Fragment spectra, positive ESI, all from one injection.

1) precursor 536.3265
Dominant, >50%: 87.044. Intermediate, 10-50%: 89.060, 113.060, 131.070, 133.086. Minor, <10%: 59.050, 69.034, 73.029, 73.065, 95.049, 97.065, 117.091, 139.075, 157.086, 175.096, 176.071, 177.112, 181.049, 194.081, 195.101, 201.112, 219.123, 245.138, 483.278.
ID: Ion C22H50NO13+, likely [M+NH4]+ of C22H46O13; structure open. Class: Organooxygen compounds. Retention time: 2.5 min.
Annotated peaks: m/z 73.029 C3H5O2+ | m/z 87.044 C4H7O2+ | m/z 89.060 C4H9O2+ | m/z 113.060 C6H9O2+ | m/z 131.070 C6H11O3+ | m/z 133.086 C6H13O3+ | m/z 157.086 C8H13O3+ | m/z 177.112 C8H17O4+ | m/z 181.049 C9H9O4+

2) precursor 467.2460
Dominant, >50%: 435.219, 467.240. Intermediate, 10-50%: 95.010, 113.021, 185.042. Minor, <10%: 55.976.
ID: Candidate ion formulas, none certain: C19H40NaO11+, score 0.20. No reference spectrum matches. Retention time: 2.5 min.

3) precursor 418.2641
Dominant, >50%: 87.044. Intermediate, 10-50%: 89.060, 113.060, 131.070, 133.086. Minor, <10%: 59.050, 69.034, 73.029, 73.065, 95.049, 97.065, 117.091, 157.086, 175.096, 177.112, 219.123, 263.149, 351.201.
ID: Tentatively COC(O)COCCOCCOCCOCCOCCOCCOCCO or a related isomer (C17H36O10, [M+NH4]+). Retention time: 2.4 min.
Structure candidates for C17H36O10 [M+NH4]+, most likely first: COC(O)COCCOCCOCCOCCOCCOCCOCCO, p=0.17 | other, p=0.83
Annotated peaks: m/z 87.044 C4H7O2+ | m/z 89.060 C4H9O2+ | m/z 113.060 C6H9O2+ | m/z 131.070 C6H11O3+ | m/z 133.086 C6H13O3+ | m/z 175.096 C8H15O4+ | m/z 351.201 C16H31O8+ (loss of CH9NO2)

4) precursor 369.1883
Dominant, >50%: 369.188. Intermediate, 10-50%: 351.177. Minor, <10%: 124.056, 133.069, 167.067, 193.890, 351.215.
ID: Ion formula probably C17H30NaO7+. Retention time: 2.4 min.
Annotated peaks: m/z 167.067 C7H12NaO3+ | m/z 351.177 C17H28NaO6+ (loss of H2O) | m/z 369.188 precursor

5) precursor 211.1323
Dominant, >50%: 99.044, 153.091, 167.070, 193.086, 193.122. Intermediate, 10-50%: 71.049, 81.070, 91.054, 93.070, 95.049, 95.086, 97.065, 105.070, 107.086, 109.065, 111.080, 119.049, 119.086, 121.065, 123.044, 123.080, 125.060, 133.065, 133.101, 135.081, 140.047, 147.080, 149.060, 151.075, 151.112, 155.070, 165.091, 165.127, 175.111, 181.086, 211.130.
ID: Ion C12H19O3+, likely [M+H]+ of C12H18O3; structure open. Retention time: 2.3 min.
Annotated peaks: m/z 71.049 C4H7O+ | m/z 81.070 C6H9+ | m/z 91.054 C7H7+ | m/z 93.070 C7H9+ | m/z 95.049 C6H7O+ | m/z 95.086 C7H11+ | m/z 97.065 C6H9O+ | m/z 99.044 C5H7O2+ | m/z 105.070 C8H9+ | m/z 107.086 C8H11+ | m/z 109.065 C7H9O+ | m/z 111.080 C7H11O+ | m/z 119.086 C9H11+ (loss of C3H8O3) | m/z 121.065 C8H9O+ (loss of C4H10O2) | m/z 123.044 C7H7O2+ (loss of C5H12O) | m/z 123.080 C8H11O+ (loss of C4H8O2) | m/z 125.060 C7H9O2+ (loss of C5H10O) | m/z 133.065 C9H9O+ (loss of C3H10O2) | m/z 133.101 C10H13+ (loss of C2H6O3) | m/z 135.081 C9H11O+ (loss of C3H8O2) | m/z 140.047 C7H8O3+• | m/z 147.080 C10H11O+ (loss of C2H8O2) | m/z 149.060 C9H9O2+ (loss of C3H10O) | m/z 151.075 C9H11O2+ (loss of C3H8O) | m/z 151.112 C10H15O+ (loss of C2H4O2) | m/z 153.091 C9H13O2+ (loss of C3H6O) | m/z 155.070 C8H11O3+ (loss of C4H8) | m/z 165.091 C10H13O2+ (loss of C2H6O) | m/z 165.127 C11H17O+ (loss of CH2O2) | m/z 167.070 C9H11O3+ (loss of C3H8) | m/z 175.111 C12H15O+ (loss of 2 H2O) | m/z 181.086 C10H13O3+ (loss of C2H6) | m/z 193.122 C12H17O2+ (loss of H2O) | m/z 211.130 precursor

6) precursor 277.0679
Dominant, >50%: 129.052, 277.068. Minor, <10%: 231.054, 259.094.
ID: [M+Na]+ of C12H14O6; best candidate, uncertain: 2-[2-(2-hydroxyethoxy)ethoxycarbonyl]benzoic acid, O=C(O)c1ccccc1C(=O)OCCOCCO. Retention time: 2.5 min.
Structure candidates for C12H14O6 [M+Na]+, most likely first: 2-[2-(2-hydroxyethoxy)ethoxycarbonyl]benzoic acid, O=C(O)c1ccccc1C(=O)OCCOCCO, p=0.62 | other, p=0.38
Annotated peaks: m/z 129.052 C4H10NaO3+ | m/z 277.068 precursor

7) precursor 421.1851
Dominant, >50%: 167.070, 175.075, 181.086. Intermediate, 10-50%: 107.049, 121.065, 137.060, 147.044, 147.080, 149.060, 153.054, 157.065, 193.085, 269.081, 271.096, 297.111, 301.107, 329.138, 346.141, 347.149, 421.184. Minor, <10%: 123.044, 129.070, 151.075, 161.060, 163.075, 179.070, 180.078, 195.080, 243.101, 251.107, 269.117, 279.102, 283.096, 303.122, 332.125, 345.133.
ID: Ion C22H29O8+, likely [M+H]+ of C22H28O8; structure open. Retention time: 2.5 min.
Annotated peaks: m/z 107.049 C7H7O+ | m/z 121.065 C8H9O+ | m/z 123.044 C7H7O2+ | m/z 129.070 C10H9+ | m/z 137.060 C8H9O2+ | m/z 147.044 C9H7O2+ | m/z 147.080 C10H11O+ | m/z 149.060 C9H9O2+ | m/z 151.075 C9H11O2+ | m/z 153.054 C8H9O3+ | m/z 157.065 C11H9O+ | m/z 161.060 C10H9O2+ | m/z 163.075 C10H11O2+ | m/z 167.070 C9H11O3+ | m/z 175.075 C11H11O2+ | m/z 179.070 C10H11O3+ | m/z 181.086 C10H13O3+ | m/z 193.085 C11H13O3+ | m/z 195.080 C14H11O+ | m/z 243.101 C15H15O3+ | m/z 269.117 C17H17O3+ | m/z 271.096 C16H15O4+ | m/z 301.107 C17H17O5+ | m/z 303.122 C17H19O5+ | m/z 329.138 C19H21O5+ (loss of C3H8O3) | m/z 345.133 C19H21O6+ (loss of C3H8O2) | m/z 346.141 C19H22O6+• | m/z 347.149 C19H23O6+ (loss of C3H6O2) | m/z 421.184 precursor

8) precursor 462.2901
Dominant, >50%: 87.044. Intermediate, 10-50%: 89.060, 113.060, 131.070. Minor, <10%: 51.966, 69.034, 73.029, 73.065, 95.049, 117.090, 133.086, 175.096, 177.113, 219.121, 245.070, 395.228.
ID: Ion C19H44NO11+, likely [M+NH4]+ of C19H40O11; structure open. Class: Organooxygen compounds. Retention time: 2.5 min.
Structure candidates for C19H40O11 [M+NH4]+, most likely first: COC(O)COCCOCCOCCOCCOCCOCCOCCOCCO, p=0.18 | OCCOCCOCCOCCOCCOCCOCCOCCOCCOCO, p=0.05 | other, p=0.77
Annotated peaks: m/z 87.044 C4H7O2+ | m/z 89.060 C4H9O2+ | m/z 113.060 C6H9O2+ | m/z 131.070 C6H11O3+ | m/z 133.086 C6H13O3+ | m/z 175.096 C8H15O4+ | m/z 395.228 C18H35O9+ (loss of CH9NO2)

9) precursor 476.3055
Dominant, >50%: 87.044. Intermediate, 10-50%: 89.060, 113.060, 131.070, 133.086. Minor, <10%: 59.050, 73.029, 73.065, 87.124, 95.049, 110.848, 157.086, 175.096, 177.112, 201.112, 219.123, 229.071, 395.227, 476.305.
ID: [M+NH4]+ of C20H42O11, probably decaethylene glycol, OCCOCCOCCOCCOCCOCCOCCOCCOCCOCCO. Retention time: 2.3 min.
Structure candidates for C20H42O11 [M+NH4]+, most likely first: decaethylene glycol, OCCOCCOCCOCCOCCOCCOCCOCCOCCOCCO, p=0.73 | COC(COCCOCCOCCOCCOCCOCCOCCOCCO)OC, p=0.03 | other, p=0.24
Annotated peaks: m/z 73.029 C3H5O2+ | m/z 73.065 C4H9O+ | m/z 87.044 C4H7O2+ | m/z 89.060 C4H9O2+ from *CCOCCO | m/z 113.060 C6H9O2+ | m/z 131.070 C6H11O3+ | m/z 133.086 C6H13O3+ from *CCOCCOCCO | m/z 157.086 C8H13O3+ | m/z 175.096 C8H15O4+ | m/z 177.112 C8H17O4+ from *CCOCCOCCOCCO | m/z 201.112 C10H17O4+ | m/z 219.123 C10H19O5+ | m/z 395.227 C18H35O9+ (loss of C2H11NO2) | m/z 476.305 precursor

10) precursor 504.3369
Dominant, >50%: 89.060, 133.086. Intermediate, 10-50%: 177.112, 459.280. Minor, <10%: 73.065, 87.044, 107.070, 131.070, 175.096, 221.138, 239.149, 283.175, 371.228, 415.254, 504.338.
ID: [M+NH4]+ of C22H46O11; best candidate, uncertain: CCOCCOCCOCCOCCOCCOCCOCCOCCOCCOCCO. Retention time: 2.5 min.
Structure candidates for C22H46O11 [M+NH4]+, most likely first: CCOCCOCCOCCOCCOCCOCCOCCOCCOCCOCCO, p=0.64 | OCCOCCOCCOCCOCCCCOCCOCCOCCOCCOCCO, p=0.03 | other, p=0.33
Annotated peaks: m/z 87.044 C4H7O2+ | m/z 89.060 C4H9O2+ | m/z 133.086 C6H13O3+ | m/z 177.112 C8H17O4+ | m/z 459.280 C20H43O11+ (loss of C2H7N) | m/z 504.338 precursor

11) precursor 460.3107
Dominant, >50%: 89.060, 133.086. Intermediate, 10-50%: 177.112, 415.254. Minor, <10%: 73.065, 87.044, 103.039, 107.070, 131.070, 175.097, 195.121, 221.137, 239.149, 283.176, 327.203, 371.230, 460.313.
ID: [M+NH4]+ of C20H42O10; best candidate, uncertain: PEG-10EO, CCOCCOCCOCCOCCOCCOCCOCCOCCOCCO. Retention time: 2.4 min.
Structure candidates for C20H42O10 [M+NH4]+, most likely first: PEG-10EO, CCOCCOCCOCCOCCOCCOCCOCCOCCOCCO, p=0.55 | other, p=0.45
Annotated peaks: m/z 87.044 C4H7O2+ | m/z 89.060 C4H9O2+ | m/z 133.086 C6H13O3+ | m/z 177.112 C8H17O4+ | m/z 221.137 C10H21O5+ | m/z 415.254 C18H39O10+ (loss of C2H7N) | m/z 460.313 precursor

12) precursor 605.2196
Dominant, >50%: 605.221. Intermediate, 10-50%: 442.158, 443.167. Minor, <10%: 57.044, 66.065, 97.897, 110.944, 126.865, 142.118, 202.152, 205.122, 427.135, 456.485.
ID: The ion is C28H38NaO13+. Retention time: 2.4 min.

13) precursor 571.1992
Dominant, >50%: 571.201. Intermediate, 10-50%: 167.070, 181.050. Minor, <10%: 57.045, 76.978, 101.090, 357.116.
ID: Ion C24H36NaO14+, likely [M+Na]+ of C24H36O14; structure open. This scan alone may not settle the call. Retention time: 2.5 min.
Annotated peaks: m/z 167.070 C9H11O3+ | m/z 181.050 C9H9O4+ | m/z 357.116 C14H22NaO9+ | m/z 571.201 precursor

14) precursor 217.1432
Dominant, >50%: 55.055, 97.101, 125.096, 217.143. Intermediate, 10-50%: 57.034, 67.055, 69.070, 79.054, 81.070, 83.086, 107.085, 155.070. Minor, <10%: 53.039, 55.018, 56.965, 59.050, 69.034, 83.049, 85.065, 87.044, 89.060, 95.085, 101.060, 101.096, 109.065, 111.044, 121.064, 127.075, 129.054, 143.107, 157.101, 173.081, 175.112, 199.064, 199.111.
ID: A weak lead: MG 8:0;O, C11H22O5, [M+H-H2O]+. Retention time: 2.5 min.
Annotated peaks: m/z 55.018 C3H3O+ | m/z 55.055 C4H7+ | m/z 57.034 C3H5O+ | m/z 67.055 C5H7+ | m/z 69.034 C4H5O+ | m/z 69.070 C5H9+ | m/z 79.054 C6H7+ | m/z 81.070 C6H9+ | m/z 83.049 C5H7O+ | m/z 83.086 C6H11+ | m/z 97.101 C7H13+ | m/z 107.085 C8H11+ | m/z 111.044 C6H7O2+ | m/z 125.096 C8H13O+ (loss of C3H8O3) | m/z 143.107 C8H15O2+ (loss of C3H6O2) | m/z 155.070 C8H11O3+ (loss of C3H10O) | m/z 173.081 C8H13O4+ (loss of C3H8) | m/z 217.143 precursor

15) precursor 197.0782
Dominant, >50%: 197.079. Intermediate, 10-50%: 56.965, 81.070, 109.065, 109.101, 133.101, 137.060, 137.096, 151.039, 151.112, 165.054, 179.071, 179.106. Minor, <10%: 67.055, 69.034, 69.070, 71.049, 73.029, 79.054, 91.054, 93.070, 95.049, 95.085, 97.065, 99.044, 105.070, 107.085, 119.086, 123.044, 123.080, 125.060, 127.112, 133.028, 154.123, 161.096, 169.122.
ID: Ion formula probably C8H14NaO4+. This scan alone may not settle the call. Retention time: 2.5 min.
Annotated peaks: m/z 67.055 C5H7+ | m/z 69.034 C4H5O+ | m/z 69.070 C5H9+ | m/z 71.049 C4H7O+ | m/z 73.029 C3H5O2+ | m/z 79.054 C6H7+ | m/z 81.070 C6H9+ | m/z 91.054 C7H7+ | m/z 93.070 C7H9+ | m/z 95.049 C6H7O+ | m/z 95.085 C7H11+ | m/z 97.065 C6H9O+ | m/z 99.044 C5H7O2+ (loss of C3H7NaO2) | m/z 105.070 C8H9+ (loss of H5NaO4) | m/z 109.065 C7H9O+ (loss of CH5NaO3) | m/z 123.044 C7H7O2+ (loss of CH7NaO2) | m/z 123.080 C8H11O+ (loss of H3NaO3) | m/z 125.060 C7H9O2+ (loss of CH5NaO2) | m/z 137.060 C8H9O2+ (loss of H5NaO2) | m/z 197.079 precursor

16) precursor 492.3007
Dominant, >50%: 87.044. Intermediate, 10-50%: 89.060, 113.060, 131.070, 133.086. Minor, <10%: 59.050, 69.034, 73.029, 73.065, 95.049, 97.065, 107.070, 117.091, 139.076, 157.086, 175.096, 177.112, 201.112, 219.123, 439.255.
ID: Tentatively OCCOCCOCCOCCOCCOOCCOCCOCCOCCOCCO or a related isomer (C20H42O12, [M+NH4]+). Class: Organooxygen compounds. Retention time: 2.5 min.
Structure candidates for C20H42O12 [M+NH4]+, most likely first: OCCOCCOCCOCCOCCOOCCOCCOCCOCCOCCO, p=0.20 | other, p=0.80
Annotated peaks: m/z 73.029 C3H5O2+ | m/z 87.044 C4H7O2+ | m/z 89.060 C4H9O2+ | m/z 95.049 C6H7O+ | m/z 113.060 C6H9O2+ | m/z 131.070 C6H11O3+ | m/z 133.086 C6H13O3+ | m/z 157.086 C8H13O3+ | m/z 175.096 C8H15O4+

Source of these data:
Species: Homo sapiens
Acquired on: Q Exactive
Study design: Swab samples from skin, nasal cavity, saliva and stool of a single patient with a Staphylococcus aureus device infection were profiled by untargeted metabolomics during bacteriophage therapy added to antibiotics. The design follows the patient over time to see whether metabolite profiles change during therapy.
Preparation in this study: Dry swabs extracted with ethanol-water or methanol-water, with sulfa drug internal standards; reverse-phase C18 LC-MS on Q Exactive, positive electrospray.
Sample metadata: time: day 16; extract: ethanol-water (1:1); material: nasal cavity swab; treatment: bacteriophage therapy with antibiotics; clinical group: Staphylococcus aureus device infection; method: C18 reverse phase, positive ESI, Q Exactive
Study: Bacteriophage
Accession: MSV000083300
